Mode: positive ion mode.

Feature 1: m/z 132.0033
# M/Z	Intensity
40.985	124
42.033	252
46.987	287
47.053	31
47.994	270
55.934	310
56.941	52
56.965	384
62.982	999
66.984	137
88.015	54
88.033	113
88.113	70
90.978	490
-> Likely inorganic or metal-containing ion. (p = 0.80). Retention time: 1.1 min.

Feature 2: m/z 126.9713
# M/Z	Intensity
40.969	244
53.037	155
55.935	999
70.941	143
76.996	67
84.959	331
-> Likely inorganic or metal-containing ion. (p = 0.80). Retention time: 1.1 min.

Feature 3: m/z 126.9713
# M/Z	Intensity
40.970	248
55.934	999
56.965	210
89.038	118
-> Likely inorganic or metal-containing ion. (p = 0.80). Retention time: 1.1 min.

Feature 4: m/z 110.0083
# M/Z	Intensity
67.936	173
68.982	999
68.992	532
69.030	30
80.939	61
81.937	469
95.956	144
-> Best ion formula, uncertain: CH4NO5+. Much of the strong signal is not assigned to this ion. Retention time: 1.1 min.

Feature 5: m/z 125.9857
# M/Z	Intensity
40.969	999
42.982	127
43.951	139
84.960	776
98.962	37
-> Likely inorganic or metal-containing ion. A better scan would help confirm this. (p = 0.78). Retention time: 1.2 min.

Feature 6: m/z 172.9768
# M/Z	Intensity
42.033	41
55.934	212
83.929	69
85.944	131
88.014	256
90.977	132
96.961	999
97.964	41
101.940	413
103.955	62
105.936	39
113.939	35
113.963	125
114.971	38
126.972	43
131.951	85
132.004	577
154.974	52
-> Likely inorganic or metal-containing ion. (p = 0.80). Retention time: 1.2 min.

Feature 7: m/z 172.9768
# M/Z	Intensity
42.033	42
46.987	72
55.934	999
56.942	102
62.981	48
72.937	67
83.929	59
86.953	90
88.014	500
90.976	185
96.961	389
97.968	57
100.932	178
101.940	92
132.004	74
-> Likely inorganic or metal-containing ion. (p = 0.80). Retention time: 1.2 min.

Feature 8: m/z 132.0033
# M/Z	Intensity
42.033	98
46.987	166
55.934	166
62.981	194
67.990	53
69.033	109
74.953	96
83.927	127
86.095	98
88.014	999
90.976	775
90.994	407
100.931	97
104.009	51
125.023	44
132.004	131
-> Likely inorganic or metal-containing ion. A better scan would help confirm this. (p = 0.78). Retention time: 1.2 min.

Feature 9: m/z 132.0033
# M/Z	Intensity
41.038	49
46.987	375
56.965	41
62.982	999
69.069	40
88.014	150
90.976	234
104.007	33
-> Likely inorganic or metal-containing ion. (p = 0.80). Retention time: 1.2 min.

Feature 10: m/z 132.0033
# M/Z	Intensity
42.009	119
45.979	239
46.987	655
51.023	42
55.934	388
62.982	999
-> Likely inorganic or metal-containing ion. (p = 0.80). Retention time: 1.2 min.

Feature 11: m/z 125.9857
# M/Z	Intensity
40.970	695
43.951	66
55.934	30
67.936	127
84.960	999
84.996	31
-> Likely inorganic or metal-containing ion. (p = 0.80). Retention time: 1.2 min.

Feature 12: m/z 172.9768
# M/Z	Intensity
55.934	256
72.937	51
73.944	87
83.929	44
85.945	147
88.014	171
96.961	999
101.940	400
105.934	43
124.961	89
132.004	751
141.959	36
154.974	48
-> Likely inorganic or metal-containing ion. (p = 0.80). Retention time: 1.2 min.

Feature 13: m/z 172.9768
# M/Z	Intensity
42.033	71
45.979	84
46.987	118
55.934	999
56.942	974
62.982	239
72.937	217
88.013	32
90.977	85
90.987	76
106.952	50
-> Likely inorganic or metal-containing ion. (p = 0.80). Retention time: 1.2 min.

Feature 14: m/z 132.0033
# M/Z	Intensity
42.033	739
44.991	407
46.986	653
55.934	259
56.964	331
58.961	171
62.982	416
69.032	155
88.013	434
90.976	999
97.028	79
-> Likely inorganic or metal-containing ion. A better scan would help confirm this. (p = 0.78). Retention time: 1.2 min.

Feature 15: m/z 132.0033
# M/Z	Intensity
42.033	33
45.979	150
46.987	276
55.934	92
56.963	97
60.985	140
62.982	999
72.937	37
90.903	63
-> Likely inorganic or metal-containing ion. (p = 0.80). Retention time: 1.2 min.

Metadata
Species: Aspergillus section Flavi
Acquired on: Agilent Quadrupole Time-of-Flight LC/MS
Time: 7 days
Medium: Czapek yeast agar (CYA)
Material: agar culture plugs
Extract: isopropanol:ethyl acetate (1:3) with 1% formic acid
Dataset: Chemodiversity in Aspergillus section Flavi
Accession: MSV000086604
